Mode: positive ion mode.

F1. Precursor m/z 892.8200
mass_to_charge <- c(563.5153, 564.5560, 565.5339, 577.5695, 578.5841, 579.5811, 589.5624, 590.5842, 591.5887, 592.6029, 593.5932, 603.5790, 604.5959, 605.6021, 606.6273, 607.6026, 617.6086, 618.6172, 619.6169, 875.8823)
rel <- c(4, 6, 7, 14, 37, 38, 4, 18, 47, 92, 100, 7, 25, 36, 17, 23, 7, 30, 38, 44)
Ion formula probably C56H110NO6+. This scan alone may not settle the call. It comes off at 69.6 min.

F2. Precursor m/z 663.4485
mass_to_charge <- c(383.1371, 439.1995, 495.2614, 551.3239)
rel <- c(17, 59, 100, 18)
annotation <- c("C22H24O4P+", "C26H32O4P+", "C30H40O4P+ loss of C12H24", "C34H48O4P+ loss of C8H16")
Likely Tris(2,4-di-tert-butylphenyl)phosphate, CC(C)(C)c1ccc(OP(=O)(Oc2ccc(C(C)(C)C)cc2C(C)(C)C)Oc2ccc(C(C)(C)C)cc2C(C)(C)C)c(C(C)(C)C)c1 or a close isomer (C42H63O4P, [M+H]+). Likely class: Organic phosphoric acids and derivatives. It comes off at 69.6 min.
Possible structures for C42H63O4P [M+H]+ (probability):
- Tris(2,4-di-tert-butylphenyl)phosphate, CC(C)(C)c1ccc(OP(=O)(Oc2ccc(C(C)(C)C)cc2C(C)(C)C)Oc2ccc(C(C)(C)C)cc2C(C)(C)C)c(C(C)(C)C)c1: 43%
- tris(3,5-ditert-butylphenyl) phosphate, CC(C)(C)c1cc(OP(=O)(Oc2cc(C(C)(C)C)cc(C(C)(C)C)c2)Oc2cc(C(C)(C)C)cc(C(C)(C)C)c2)cc(C(C)(C)C)c1: 3%
- something else: 54%

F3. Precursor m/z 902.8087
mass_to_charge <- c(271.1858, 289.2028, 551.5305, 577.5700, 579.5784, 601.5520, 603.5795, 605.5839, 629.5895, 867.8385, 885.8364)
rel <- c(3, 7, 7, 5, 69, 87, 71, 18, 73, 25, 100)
The ion is C57H108NO6+. This scan alone may not settle the call. It comes off at 69.8 min.

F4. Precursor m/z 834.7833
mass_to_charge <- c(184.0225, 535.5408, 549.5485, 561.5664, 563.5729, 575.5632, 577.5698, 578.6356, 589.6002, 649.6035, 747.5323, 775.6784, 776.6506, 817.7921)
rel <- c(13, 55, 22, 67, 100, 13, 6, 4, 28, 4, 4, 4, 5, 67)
Ion formula probably C53H104NO5+. This scan alone may not settle the call. It comes off at 69.8 min.

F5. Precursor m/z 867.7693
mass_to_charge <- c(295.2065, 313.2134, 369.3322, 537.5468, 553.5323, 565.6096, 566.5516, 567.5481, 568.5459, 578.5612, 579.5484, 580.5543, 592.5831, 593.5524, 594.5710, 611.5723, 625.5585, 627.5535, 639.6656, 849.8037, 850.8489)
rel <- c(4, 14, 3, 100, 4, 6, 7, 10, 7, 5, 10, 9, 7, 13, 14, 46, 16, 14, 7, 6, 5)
Ion formula probably C57H103O5+. This scan alone may not settle the call. It comes off at 69.8 min.

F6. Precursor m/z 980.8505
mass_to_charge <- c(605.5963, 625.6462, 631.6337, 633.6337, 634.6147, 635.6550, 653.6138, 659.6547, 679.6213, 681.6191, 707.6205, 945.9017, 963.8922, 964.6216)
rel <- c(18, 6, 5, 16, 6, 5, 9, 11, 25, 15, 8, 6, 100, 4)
Ion formula probably C63H114NO6+. This scan alone may not settle the call. Much of the strong signal is not assigned to this ion. It comes off at 69.8 min.

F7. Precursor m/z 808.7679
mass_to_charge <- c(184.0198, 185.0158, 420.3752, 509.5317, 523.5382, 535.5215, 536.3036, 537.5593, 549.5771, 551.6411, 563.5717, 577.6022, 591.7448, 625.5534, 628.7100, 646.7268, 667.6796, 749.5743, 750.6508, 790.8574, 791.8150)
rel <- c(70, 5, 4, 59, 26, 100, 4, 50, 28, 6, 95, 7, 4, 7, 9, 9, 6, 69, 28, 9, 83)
Ion formula probably C51H102NO5+. It comes off at 69.9 min.

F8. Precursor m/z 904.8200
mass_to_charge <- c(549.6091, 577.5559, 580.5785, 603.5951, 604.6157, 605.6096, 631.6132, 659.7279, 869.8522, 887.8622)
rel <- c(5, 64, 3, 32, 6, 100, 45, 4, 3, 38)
Ion formula probably C57H108NO6+. The selected precursor is its M+2 isotope peak. It comes off at 69.9 min.

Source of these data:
Organism or sample type: Homo sapiens
MS platform: LTQ Orbitrap Velos
Preparation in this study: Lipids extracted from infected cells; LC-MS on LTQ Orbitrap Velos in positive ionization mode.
Treatment: icSARS-CoV infection
Dose: MOI 5
Strain: 2B4
Method: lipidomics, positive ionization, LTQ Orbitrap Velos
Time: 24 h post-infection
Material: cells
Data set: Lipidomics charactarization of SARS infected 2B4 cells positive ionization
